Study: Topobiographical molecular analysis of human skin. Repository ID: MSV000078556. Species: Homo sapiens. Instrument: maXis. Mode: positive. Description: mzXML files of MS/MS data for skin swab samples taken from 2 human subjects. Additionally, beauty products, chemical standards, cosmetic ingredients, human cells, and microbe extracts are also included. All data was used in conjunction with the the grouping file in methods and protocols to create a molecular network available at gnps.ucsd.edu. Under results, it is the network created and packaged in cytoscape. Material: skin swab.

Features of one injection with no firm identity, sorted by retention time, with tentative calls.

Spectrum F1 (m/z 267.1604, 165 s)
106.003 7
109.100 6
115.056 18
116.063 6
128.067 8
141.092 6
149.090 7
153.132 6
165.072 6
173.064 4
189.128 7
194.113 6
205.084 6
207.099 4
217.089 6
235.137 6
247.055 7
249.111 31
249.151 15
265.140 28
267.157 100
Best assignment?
Best ion formula, uncertain: C15H23O4+. This scan alone may not settle the call.

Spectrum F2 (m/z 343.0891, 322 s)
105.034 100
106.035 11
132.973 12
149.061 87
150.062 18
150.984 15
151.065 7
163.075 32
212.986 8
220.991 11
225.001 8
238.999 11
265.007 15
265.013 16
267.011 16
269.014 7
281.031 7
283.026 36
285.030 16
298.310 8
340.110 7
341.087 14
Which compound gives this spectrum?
Reads as calcium adduct ion (CaC14H23O5S+). (p = 0.53)

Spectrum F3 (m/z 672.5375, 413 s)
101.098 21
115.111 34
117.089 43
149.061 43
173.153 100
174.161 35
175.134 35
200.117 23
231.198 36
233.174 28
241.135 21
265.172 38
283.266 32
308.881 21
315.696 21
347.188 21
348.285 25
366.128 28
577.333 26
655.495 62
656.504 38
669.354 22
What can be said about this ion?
Best ion formula, uncertain: C36H75NNaO8+. This ion alone may not settle the call.

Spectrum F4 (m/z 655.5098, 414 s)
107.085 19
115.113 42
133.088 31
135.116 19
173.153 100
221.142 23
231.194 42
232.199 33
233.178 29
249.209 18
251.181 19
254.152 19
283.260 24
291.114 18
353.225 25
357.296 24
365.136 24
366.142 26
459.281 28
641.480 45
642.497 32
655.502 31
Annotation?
Best ion formula, uncertain: C36H72NaO8+. This scan alone may not settle the call.

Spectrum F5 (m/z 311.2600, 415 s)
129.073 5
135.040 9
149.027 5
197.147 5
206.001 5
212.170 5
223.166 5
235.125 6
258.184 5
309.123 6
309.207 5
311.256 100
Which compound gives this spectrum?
Best ion formula, uncertain: C19H35O3+. This scan alone may not settle the call.

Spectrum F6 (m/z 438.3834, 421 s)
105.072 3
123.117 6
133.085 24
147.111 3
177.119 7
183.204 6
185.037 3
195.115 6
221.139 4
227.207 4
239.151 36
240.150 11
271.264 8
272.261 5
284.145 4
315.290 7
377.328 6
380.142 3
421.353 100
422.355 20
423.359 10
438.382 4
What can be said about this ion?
Ion C23H52NO6+, likely [M+NH4]+ of C23H48O6; structure open. (p = 0.74).
Candidates for C23H48O6 [M+NH4]+, with the chance of each: 2-[2-[2-[2-(2-tridecoxyethoxy)ethoxy]ethoxy]ethoxy]ethanol, CCCCCCCCCCCCCOCCOCCOCCOCCOCCO 0.14 | CC(C)CCCCCCCCCCOCCOCCOCCOCCOCCO 0.04 | other 0.82
Fragment ions: 123.117: C9H15+ | 377.328: C21H45O5+ (loss of C2H7NO) | 421.353: C23H49O6+ (loss of NH3)

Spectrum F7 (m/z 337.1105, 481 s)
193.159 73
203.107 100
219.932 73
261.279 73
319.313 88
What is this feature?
Best ion formula, uncertain: C17H21O5S+.

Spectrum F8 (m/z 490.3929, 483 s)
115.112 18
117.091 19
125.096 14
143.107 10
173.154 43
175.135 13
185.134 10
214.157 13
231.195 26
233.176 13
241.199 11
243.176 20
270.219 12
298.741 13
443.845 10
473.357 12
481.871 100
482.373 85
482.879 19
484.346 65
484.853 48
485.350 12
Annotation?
Best ion formula, uncertain: C30H52NO4+. This scan alone may not settle the call. Much of the strong signal is not assigned to this ion.

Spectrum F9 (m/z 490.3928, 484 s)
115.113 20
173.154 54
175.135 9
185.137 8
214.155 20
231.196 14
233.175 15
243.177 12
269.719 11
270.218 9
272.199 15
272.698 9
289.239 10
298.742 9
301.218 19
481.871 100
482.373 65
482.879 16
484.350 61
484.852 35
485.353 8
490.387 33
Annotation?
Best ion formula, uncertain: C30H52NO4+. This scan alone may not settle the call. Much of the strong signal is not assigned to this ion.

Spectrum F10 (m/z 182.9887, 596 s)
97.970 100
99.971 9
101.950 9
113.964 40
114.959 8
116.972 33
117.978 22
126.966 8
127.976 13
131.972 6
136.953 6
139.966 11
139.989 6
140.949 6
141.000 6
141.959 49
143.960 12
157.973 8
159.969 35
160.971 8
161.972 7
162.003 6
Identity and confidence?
Reads as inorganic or metal-containing ion. (p = 0.80)

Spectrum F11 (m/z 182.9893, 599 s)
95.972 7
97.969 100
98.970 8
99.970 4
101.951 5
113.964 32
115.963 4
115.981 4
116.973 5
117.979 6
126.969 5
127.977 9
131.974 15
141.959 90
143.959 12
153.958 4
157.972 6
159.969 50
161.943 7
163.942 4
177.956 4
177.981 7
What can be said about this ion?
Reads as inorganic or metal-containing ion. (p = 0.80)
